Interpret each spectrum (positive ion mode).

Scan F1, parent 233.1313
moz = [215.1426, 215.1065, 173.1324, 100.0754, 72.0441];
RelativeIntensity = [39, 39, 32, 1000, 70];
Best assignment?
The ion is C18H17+. May be an in-source fragment. It comes off at 6.4 min.

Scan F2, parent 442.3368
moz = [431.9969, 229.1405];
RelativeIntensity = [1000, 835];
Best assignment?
The ion is C21H48NO8+. This scan alone may not settle the call. It comes off at 6.5 min.

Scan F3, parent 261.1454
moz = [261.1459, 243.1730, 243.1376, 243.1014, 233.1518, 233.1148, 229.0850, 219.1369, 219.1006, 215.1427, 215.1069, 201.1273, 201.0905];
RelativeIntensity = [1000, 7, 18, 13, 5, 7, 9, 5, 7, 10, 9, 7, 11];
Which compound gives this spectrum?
Best ion formula, uncertain: C14H22NaO3+. It comes off at 6.6 min.

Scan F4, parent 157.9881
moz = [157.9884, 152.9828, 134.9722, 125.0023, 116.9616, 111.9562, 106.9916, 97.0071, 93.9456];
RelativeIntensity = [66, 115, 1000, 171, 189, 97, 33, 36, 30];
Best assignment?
Likely inorganic or metal-containing ion. (p = 0.80). It comes off at 6.6 min.

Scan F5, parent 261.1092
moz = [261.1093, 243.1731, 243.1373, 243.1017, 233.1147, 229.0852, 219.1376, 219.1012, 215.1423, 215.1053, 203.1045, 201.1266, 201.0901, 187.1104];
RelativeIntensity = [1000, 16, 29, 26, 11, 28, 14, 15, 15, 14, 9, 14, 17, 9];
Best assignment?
Best ion formula, uncertain: C13H18NaO4+. This scan alone may not settle the call. It comes off at 6.6 min.

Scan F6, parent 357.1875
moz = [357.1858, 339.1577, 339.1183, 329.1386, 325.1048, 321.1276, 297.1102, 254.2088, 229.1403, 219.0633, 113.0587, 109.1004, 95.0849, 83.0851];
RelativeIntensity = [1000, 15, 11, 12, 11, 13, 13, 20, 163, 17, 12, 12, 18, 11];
annotation = ["C16H30NaO7+ precursor", "", "", "", "", "", "", "", "C10H22NaO4+", "", "C6H9O2+", "C8H13+", "C7H11+", "C6H11+"]
Annotation?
Best ion formula, uncertain: C16H30NaO7+. (p = 0.79). It comes off at 6.7 min.

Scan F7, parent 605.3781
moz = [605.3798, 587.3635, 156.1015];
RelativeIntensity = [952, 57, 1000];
annotation = ["C33H53N2O8+ precursor", "", "C8H14NO2+"]
Annotation?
Best ion formula, uncertain: C33H53N2O8+. This scan alone may not settle the call. (p = 0.82). It comes off at 6.7 min.
Chance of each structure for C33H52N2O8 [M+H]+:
  CC(C)(C)OC(=O)N1CCCCC1CCOC(=O)C1C2C=CC(C2)C1C(=O)OCCC1CCCCN1C(=O)OC(C)(C)C: 0.09
  CC(OC(=O)C1C2C=CC(C2)C1C(=O)OC(C)C1CCCCN1C(=O)OC(C)(C)C)C1CCCCN1C(=O)OC(C)(C)C: 0.05
  not listed: 0.86

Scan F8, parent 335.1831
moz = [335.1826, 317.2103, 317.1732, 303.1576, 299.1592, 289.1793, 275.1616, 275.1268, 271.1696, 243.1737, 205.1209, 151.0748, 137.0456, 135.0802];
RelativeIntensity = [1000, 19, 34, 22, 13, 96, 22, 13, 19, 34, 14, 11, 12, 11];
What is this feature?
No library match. No confident formula. Precursor loses H2O to 317.1732, CH4O to 303.1576, C2H4O2 to 275.1616. Low-mass fragments fit 137.0456 C5H5N4O+, 135.0802 C9H11O+. It comes off at 6.7 min.

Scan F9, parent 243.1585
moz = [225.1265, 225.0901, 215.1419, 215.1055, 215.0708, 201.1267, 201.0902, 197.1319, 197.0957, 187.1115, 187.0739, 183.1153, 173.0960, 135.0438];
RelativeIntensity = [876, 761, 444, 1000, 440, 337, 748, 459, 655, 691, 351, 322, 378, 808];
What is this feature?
The ion is C13H23O4+. Another ion of the same compound would help confirm this. It comes off at 6.7 min.

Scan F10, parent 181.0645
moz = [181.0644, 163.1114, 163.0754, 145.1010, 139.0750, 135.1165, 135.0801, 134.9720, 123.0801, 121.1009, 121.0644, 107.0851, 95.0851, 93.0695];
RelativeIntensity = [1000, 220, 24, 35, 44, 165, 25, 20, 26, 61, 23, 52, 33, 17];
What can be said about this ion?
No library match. No confident formula. Low-mass fragments fit 107.0851 C8H11+. It comes off at 6.8 min.

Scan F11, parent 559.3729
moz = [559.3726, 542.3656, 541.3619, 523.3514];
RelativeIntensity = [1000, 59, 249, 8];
annotation = ["C32H51N2O6+ precursor", "", "C32H49N2O5+", ""]
Best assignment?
Best ion formula, uncertain: C32H51N2O6+. (p = 0.57). It comes off at 6.8 min.
Chance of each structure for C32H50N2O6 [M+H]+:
  CC1CC(C)CC(C)C(O)C(C#N)=CC=CCC(C2CCCC2C(=O)N2CCOCC2)OC(=O)CC(O)C(C)C1: 0.12
  CC1(C)CC(C(CC(=O)O)NC(=O)CON=C2C=C3CCC4C(CCC5(C)C4CCC5(C)O)C3(C)CC2)CCO1: 0.04
  not listed: 0.84

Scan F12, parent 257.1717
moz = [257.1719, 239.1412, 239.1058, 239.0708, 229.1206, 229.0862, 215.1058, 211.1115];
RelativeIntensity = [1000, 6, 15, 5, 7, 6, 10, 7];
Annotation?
The ion is C12H26NaO4+. Another ion of the same compound would help confirm this. It comes off at 6.8 min.

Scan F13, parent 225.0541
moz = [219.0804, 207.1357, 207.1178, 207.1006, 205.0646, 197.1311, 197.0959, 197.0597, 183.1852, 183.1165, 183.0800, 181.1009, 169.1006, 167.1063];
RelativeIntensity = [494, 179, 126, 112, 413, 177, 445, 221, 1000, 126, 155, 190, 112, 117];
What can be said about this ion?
Best ion formula, uncertain: C14H9O3+. The call may need more than this one scan. It comes off at 6.8 min.

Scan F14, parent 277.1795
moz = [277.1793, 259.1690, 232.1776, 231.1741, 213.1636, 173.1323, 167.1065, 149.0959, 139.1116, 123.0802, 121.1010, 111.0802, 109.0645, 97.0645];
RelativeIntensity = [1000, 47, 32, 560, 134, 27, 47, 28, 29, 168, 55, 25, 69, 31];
annotation = ["C17H25O3+ precursor", "C17H23O2+", "", "C16H23O+", "C16H21+", "C13H17+", "C10H15O2+", "C10H13O+", "C9H15O+", "C8H11O+", "C9H13+", "C7H11O+", "C7H9O+", "C6H9O+"]
What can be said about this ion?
[M+H]+ of C17H24O3; best candidate, uncertain: 13-Keto-8(14)-Podocarpen-18-oic acid, CC1(C(=O)O)CCCC2(C)C3CCC(=O)C=C3CCC12. (p = 0.60). It comes off at 6.9 min.
Chance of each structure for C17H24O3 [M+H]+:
  13-Keto-8(14)-Podocarpen-18-oic acid, CC1(C(=O)O)CCCC2(C)C3CCC(=O)C=C3CCC12: 0.60
  CC1(C(=O)O)CCC2C(CCC3=CC(=O)CCC32C)C1: 0.04
  CC(C)=C1CC(C)(C(=O)O)C23CCCC12CC(=O)CC3: 0.03
  not listed: 0.33

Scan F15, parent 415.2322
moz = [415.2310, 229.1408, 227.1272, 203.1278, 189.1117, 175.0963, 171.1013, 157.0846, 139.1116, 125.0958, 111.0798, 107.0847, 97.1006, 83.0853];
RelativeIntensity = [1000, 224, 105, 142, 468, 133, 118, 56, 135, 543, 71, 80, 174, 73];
annotation = ["C21H35O8+ precursor", "", "C12H19O4+", "C10H19O4+", "C9H17O4+", "C8H15O4+", "C9H15O3+", "C8H13O3+", "C9H15O+", "C8H13O+", "C7H11O+", "C8H11+", "C7H13+", "C6H11+"]
Identity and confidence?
The ion is C21H35O8+. This scan alone may not settle the call. (p = 0.92). It comes off at 6.9 min.

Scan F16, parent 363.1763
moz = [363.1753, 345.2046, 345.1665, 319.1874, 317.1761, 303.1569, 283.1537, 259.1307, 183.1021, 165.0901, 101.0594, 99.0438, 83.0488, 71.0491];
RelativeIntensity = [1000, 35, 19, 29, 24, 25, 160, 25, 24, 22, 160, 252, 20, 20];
annotation = ["C18H28NaO6+ precursor", "", "C18H26NaO5+", "C17H28NaO4+", "", "C16H24NaO4+", "C15H23O5+", "C14H20NaO3+", "C10H15O3+", "C10H13O2+", "C5H9O2+", "C5H7O2+", "C5H7O+", "C4H7O+"]
What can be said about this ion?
Best ion formula, uncertain: C18H28NaO6+. This scan alone may not settle the call. (p = 0.80). It comes off at 6.9 min.

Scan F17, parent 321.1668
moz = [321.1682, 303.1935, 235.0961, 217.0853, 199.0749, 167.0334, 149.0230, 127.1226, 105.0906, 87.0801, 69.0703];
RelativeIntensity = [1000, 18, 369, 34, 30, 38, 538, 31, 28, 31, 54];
annotation = ["C16H26NaO5+ precursor", "", "", "", "", "C8H7O4+", "C8H5O3+", "", "C5H13O2+", "C5H11O+", "C5H9+"]
What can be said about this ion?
Likely formula C16H26O5 ([M+Na]+, ion C16H26NaO5+). This scan alone may not settle the call. (p = 0.80). It comes off at 7.0 min.
Chance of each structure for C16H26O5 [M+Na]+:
  Artemether, COC1OC2OC3(C)CCC4C(C)CCC(C1C)C24OO3: 0.07
  COC1OC2OC3(C)OC24C(CC3O)C(C)CCC4C1C: 0.04
  not listed: 0.89

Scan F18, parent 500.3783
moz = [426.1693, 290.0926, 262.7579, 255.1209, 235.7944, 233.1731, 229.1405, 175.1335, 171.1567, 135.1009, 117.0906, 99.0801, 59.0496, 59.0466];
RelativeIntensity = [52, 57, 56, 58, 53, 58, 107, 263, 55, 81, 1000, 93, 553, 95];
annotation = ["", "", "", "", "", "", "", "", "", "C6H15O3+", "C6H13O2+", "C6H11O+", "C3H7O+", ""]
Best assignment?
Tentatively PPG (8), CC(O)COC(C)COC(C)COC(C)COC(C)COC(C)COC(C)COC(C)CO or a related isomer (C24H50O9, [M+NH4]+). Class: Organooxygen compounds. This scan alone may not settle the call. (p = 0.54). It comes off at 7.1 min.
Chance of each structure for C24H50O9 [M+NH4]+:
  PPG (8), CC(O)COC(C)COC(C)COC(C)COC(C)COC(C)COC(C)COC(C)CO: 0.17
  CC(O)COC(C)COC(C)COC(C)COCC(C)OCC(C)OCC(C)OCC(C)O: 0.03
  not listed: 0.80

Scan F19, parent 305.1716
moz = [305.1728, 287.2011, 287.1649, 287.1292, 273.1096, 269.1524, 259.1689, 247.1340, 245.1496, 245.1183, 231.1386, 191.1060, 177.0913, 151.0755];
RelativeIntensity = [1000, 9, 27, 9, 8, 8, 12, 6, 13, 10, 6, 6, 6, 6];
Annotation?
The ion is C16H26NaO4+. Another ion of the same compound would help confirm this. It comes off at 7.2 min.

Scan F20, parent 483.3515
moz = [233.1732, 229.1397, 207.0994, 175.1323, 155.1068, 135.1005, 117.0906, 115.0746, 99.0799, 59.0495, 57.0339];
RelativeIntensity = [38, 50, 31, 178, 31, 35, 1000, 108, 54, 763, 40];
annotation = ["", "", "", "C9H19O3+", "", "", "C6H13O2+", "C6H11O2+", "C6H11O+", "C3H7O+", "C3H5O+"]
What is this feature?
[M+H]+ of C24H50O9, probably PPG (8), CC(O)COC(C)COC(C)COC(C)COC(C)COC(C)COC(C)COC(C)CO. Class: Organooxygen compounds. (p = 0.83). It comes off at 7.2 min.
Chance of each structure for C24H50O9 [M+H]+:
  PPG (8), CC(O)COC(C)COC(C)COC(C)COC(C)COC(C)COC(C)COC(C)CO: 0.83
  not listed: 0.17

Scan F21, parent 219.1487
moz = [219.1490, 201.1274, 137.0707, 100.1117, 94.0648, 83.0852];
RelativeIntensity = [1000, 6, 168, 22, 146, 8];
annotation = ["C13H19N2O+ precursor", "", "C7H9N2O+", "C6H14N+", "C6H8N+", "C6H11+"]
Identity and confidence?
[M+H]+ of C13H18N2O, probably 1-cyclohexyl-3-phenylurea, O=C(Nc1ccccc1)NC1CCCCC1. (p = 0.76). It comes off at 7.2 min.
Chance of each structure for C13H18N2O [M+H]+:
  1-cyclohexyl-3-phenylurea, O=C(Nc1ccccc1)NC1CCCCC1: 0.76
  not listed: 0.24

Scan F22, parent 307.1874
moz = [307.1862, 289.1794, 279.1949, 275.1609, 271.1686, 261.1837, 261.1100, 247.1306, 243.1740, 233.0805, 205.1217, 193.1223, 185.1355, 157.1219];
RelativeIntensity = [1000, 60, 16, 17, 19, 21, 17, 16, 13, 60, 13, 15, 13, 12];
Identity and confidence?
Best ion formula, uncertain: C16H28NaO4+. Another ion of the same compound would help confirm this. It comes off at 7.2 min.

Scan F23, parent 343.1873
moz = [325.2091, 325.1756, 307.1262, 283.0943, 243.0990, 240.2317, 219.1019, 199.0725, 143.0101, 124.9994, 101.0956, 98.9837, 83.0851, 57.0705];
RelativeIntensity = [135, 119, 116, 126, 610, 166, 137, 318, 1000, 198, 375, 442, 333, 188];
annotation = ["", "", "", "", "C8H20O6P+", "", "", "C6H16O5P+", "C2H8O5P+", "C2H6O4P+", "C6H13O+", "H4O4P+", "C6H11+", "C4H9+"]
What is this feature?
Tentatively bis(2-butoxyethyl) 2-hydroxyethyl phosphate, CCCCOCCOP(=O)(OCCO)OCCOCCCC or a related isomer (C14H31O7P, [M+H]+). Class: Organic phosphoric acids and derivatives. (p = 0.51). It comes off at 7.3 min.
Chance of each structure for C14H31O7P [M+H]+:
  bis(2-butoxyethyl) 2-hydroxyethyl phosphate, CCCCOCCOP(=O)(OCCO)OCCOCCCC: 0.39
  CCCCOCCOCCOP(=O)(O)OCCOCCCC (in silico): 0.04
  not listed: 0.57

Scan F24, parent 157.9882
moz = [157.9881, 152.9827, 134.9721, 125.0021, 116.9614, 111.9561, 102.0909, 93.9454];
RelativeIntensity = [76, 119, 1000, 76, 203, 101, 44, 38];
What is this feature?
Likely inorganic or metal-containing ion. (p = 0.80). It comes off at 7.3 min.

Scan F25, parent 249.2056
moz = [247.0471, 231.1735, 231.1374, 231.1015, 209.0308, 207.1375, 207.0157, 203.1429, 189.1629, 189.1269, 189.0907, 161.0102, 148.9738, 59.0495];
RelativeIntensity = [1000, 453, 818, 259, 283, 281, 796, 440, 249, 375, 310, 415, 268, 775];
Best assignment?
Best ion formula, uncertain: C13H29O4+. The call may need more than this one scan. It comes off at 7.3 min.

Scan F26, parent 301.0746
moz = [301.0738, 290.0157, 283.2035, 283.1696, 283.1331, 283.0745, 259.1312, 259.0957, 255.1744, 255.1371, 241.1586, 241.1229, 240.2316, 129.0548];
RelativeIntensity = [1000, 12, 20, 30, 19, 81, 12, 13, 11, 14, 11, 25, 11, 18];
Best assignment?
Likely calcium adduct ion: CaC12H20NO3Cl+. (p = 0.58). It comes off at 7.3 min.

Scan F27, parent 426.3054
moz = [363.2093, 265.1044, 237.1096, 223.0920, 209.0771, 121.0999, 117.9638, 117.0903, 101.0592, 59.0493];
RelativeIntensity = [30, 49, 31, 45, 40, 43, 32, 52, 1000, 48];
annotation = ["", "", "", "", "", "C9H13+", "", "C6H13O2+", "C5H9O2+", "C3H7O+"]
Best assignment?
Best ion formula, uncertain: C20H44NO8+. Another ion of the same compound would help confirm this. (p = 0.88). It comes off at 7.4 min.

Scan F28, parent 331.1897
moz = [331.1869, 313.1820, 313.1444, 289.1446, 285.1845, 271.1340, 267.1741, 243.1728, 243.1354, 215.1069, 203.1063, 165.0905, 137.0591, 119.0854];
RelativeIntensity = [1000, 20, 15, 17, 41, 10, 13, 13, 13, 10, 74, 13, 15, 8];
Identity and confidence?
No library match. Ranked ion formulas (unconfirmed): C20H27O4+ (50% of fragment height). If right, neutral C20H26O4, [M+H]+. Under C20H27O4+: peaks explained: 285.1845 C19H25O2+, 267.1741 C19H23O+, 243.1728 C17H23O+, 215.1069 C14H15O2+, 203.1063 C13H15O2+, 165.0905 C10H13O2+, 137.0591 C8H9O2+, 119.0854 C9H11+. Precursor loses CH2O2 to 285.1845, CH2O2 + H2O to 267.1741. It comes off at 7.4 min.

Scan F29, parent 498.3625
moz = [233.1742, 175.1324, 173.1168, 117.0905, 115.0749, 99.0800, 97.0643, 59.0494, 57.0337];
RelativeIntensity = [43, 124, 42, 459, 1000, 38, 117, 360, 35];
annotation = ["C12H25O4+", "C9H19O3+", "C9H17O3+", "C6H13O2+", "C6H11O2+", "", "C6H9O+", "C3H7O+", ""]
Annotation?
Likely formula C24H48O9 ([M+NH4]+, ion C24H52NO9+). Class: Organooxygen compounds. (p = 0.87). It comes off at 7.4 min.

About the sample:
Source given for the study: environmental samples
Mass spectrometer: LTQ Orbitrap Elite
Sample metadata: material: sea spray aerosol on filter
Dataset: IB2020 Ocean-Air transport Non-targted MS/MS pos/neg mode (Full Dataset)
